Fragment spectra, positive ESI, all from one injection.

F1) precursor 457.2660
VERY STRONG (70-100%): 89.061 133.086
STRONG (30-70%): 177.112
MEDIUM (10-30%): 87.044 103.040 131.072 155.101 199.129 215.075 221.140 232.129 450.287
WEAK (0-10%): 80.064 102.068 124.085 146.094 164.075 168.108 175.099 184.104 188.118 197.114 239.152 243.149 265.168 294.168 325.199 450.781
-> Ion formula C20H41O11+; adduct and structure open. A better scan would help confirm this. Elutes at 206 s.

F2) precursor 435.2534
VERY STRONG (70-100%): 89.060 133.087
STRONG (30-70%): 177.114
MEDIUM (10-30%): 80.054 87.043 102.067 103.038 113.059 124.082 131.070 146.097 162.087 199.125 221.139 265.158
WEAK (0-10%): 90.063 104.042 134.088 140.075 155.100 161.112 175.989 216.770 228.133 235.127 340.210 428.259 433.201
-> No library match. No confident formula. Small ions: 146.097 C10H12N+, 131.070 C6H11O3+, 103.038 C4H7O3+, 89.060 C4H9O2+. Commonly read as 89.060 (polyethylene glycol unit), though other structures fit. Elutes at 203 s.

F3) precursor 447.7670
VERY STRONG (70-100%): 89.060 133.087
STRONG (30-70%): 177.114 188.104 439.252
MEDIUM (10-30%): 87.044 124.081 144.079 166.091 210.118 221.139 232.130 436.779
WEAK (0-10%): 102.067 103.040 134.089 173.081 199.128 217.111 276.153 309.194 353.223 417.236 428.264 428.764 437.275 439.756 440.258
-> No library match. No confident formula. Small ions: 103.040 C4H7O3+, 89.060 C4H9O2+, 87.044 C4H7O2+. Commonly read as 89.060 (polyethylene glycol unit), though other structures fit. Elutes at 202 s.

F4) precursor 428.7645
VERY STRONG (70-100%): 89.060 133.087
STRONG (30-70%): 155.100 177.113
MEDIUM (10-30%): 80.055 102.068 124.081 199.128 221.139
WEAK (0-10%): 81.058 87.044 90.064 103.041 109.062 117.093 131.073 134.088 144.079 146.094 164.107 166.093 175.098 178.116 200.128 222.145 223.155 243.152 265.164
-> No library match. No confident formula. Small ions: 89.060 C4H9O2+, 87.044 C4H7O2+. Commonly read as 89.060 (polyethylene glycol unit), though other structures fit. Elutes at 201 s.

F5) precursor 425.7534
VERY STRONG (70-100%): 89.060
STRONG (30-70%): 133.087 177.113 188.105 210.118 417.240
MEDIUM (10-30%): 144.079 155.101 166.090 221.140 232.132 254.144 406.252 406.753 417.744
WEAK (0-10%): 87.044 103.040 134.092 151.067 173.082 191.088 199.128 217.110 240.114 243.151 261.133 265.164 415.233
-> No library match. No confident formula. Small ions: 89.060 C4H9O2+, 87.044 C4H7O2+. Commonly read as 89.060 (polyethylene glycol unit), though other structures fit. Elutes at 200 s.

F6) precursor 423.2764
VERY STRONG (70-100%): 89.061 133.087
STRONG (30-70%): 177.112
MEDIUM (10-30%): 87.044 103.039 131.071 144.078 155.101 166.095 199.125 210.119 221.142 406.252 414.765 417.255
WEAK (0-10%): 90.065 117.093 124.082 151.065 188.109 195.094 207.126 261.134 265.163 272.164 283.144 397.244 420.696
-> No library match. No confident formula. Small ions: 131.071 C6H11O3+, 103.039 C4H7O3+, 87.044 C4H7O2+. Elutes at 200 s.

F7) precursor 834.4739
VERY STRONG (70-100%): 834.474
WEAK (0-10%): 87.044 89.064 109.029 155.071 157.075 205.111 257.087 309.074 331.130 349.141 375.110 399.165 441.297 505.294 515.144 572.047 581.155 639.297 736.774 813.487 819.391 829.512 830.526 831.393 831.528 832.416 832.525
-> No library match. No confident formula. Small ions: 155.071 C8H11O3+, 109.029 C6H5O2+, 87.044 C4H7O2+. Elutes at 199 s.

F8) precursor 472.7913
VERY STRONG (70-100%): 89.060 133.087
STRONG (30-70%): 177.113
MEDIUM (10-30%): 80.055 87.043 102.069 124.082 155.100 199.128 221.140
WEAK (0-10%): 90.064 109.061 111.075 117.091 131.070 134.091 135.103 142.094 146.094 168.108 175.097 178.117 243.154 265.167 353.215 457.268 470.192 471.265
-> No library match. No confident formula. Small ions: 89.060 C4H9O2+, 87.043 C4H7O2+. Commonly read as 89.060 (polyethylene glycol unit), though other structures fit. Elutes at 207 s.

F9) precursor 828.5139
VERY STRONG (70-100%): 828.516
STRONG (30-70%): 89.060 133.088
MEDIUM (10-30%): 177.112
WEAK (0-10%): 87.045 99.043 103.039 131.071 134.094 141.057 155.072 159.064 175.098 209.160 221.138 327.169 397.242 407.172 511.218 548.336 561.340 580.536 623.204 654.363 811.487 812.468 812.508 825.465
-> Best ion formula, uncertain: C36H78NO19+. Confidence 0.75. Elutes at 200 s.
Peaks: 89.060: C4H9O2+; 99.043: C5H7O2+; 103.039: C4H7O3+; 131.071: C6H11O3+; 159.064: C7H11O4+; 175.098: C11H13NO+•; 221.138: C10H21O5+; 397.242: C18H37O9+; 811.487: C36H75O19+ (NH3 lost); 828.516: C36H78NO19+ (precursor)

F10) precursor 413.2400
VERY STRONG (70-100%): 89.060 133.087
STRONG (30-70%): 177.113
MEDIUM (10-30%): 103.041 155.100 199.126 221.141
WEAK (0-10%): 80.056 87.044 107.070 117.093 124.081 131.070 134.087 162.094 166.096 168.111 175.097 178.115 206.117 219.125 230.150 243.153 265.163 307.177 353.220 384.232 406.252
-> Reads as magnesium adduct ion (MgC15H39N3O6S+). Confidence 0.61. Elutes at 200 s.

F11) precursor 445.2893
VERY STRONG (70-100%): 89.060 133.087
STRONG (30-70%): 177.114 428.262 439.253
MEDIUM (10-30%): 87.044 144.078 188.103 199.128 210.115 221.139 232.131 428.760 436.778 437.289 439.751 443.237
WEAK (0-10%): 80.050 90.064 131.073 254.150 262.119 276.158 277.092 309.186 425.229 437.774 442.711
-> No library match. No confident formula. Mass differences fit NH3 to 428.262. Small ions: 89.060 C4H9O2+, 87.044 C4H7O2+, 80.050 C5H6N+. Commonly read as 89.060 (polyethylene glycol unit), though other structures fit. Elutes at 201 s.

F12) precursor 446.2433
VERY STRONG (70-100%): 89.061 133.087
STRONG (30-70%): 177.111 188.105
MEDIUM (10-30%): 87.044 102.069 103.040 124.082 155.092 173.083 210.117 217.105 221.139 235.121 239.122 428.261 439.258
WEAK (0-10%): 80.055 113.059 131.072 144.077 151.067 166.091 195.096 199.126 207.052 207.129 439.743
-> Reads as magnesium adduct ion (MgC14H38N4O10+). Confidence 0.69. Elutes at 203 s.

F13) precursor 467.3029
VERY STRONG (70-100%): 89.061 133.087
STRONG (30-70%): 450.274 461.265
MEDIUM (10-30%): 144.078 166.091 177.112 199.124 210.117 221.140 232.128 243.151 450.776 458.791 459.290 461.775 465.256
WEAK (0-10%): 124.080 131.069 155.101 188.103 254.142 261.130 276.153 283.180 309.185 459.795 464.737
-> Best ion formula, uncertain: C26H43O7+. A better scan would help confirm this. Elutes at 204 s.

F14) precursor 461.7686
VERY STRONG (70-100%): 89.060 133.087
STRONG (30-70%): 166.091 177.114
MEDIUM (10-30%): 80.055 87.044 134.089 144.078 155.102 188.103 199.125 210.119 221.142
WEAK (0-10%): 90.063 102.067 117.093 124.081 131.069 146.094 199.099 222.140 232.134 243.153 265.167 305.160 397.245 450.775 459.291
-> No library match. No confident formula. Small ions: 89.060 C4H9O2+, 87.044 C4H7O2+. Commonly read as 89.060 (polyethylene glycol unit), though other structures fit. Elutes at 204 s.

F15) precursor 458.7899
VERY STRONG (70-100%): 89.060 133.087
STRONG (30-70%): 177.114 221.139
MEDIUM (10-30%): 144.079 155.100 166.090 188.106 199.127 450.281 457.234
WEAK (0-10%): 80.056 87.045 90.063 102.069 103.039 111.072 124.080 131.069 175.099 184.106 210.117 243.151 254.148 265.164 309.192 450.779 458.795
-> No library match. No confident formula. Small ions: 103.039 C4H7O3+, 89.060 C4H9O2+, 87.045 C4H7O2+. Commonly read as 89.060 (polyethylene glycol unit), though other structures fit. Elutes at 205 s.

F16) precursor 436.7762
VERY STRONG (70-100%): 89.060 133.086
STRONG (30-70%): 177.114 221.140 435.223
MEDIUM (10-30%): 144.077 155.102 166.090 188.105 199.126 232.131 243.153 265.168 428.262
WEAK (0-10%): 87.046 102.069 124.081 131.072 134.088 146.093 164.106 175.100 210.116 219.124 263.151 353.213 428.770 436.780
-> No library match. No confident formula. Small ions: 89.060 C4H9O2+. Commonly read as 89.060 (polyethylene glycol unit), though other structures fit. Elutes at 200 s.

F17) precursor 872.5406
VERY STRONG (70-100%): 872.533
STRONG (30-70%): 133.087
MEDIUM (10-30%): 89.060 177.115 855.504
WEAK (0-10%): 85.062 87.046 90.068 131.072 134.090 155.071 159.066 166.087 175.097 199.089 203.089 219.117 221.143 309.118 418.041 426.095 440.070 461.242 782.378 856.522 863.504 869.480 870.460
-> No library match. No confident formula. Small ions: 166.087 C9H12NO2+, 89.060 C4H9O2+. Commonly read as 89.060 (polyethylene glycol unit), though other structures fit. Elutes at 201 s.

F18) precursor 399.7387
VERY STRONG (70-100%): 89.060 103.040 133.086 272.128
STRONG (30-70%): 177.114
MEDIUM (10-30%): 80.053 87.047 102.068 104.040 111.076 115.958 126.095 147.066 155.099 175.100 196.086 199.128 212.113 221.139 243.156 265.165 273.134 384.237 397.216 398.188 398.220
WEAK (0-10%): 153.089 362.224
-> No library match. No confident formula. Small ions: 89.060 C4H9O2+. Commonly read as 89.060 (polyethylene glycol unit), though other structures fit. Elutes at 197 s.

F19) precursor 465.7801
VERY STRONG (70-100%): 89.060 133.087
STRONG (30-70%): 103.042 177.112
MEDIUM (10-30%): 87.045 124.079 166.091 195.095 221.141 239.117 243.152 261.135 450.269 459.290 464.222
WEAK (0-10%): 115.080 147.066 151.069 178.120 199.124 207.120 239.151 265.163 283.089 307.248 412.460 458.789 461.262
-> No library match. No confident formula. Small ions: 89.060 C4H9O2+. Commonly read as 89.060 (polyethylene glycol unit), though other structures fit. Elutes at 206 s.

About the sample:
Organism: Homo sapiens
MS platform: maXis impact HD
Preparation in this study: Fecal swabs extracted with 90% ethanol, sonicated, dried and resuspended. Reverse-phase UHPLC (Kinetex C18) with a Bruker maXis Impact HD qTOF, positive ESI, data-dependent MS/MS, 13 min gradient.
Material: stool (fecal swab)
Extract: 90% ethanol-water
Method: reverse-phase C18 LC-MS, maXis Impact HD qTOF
Dataset: American Gut Phase 1 - Metabolomics
Tags: human, stool, fecal, metabolome
Accession: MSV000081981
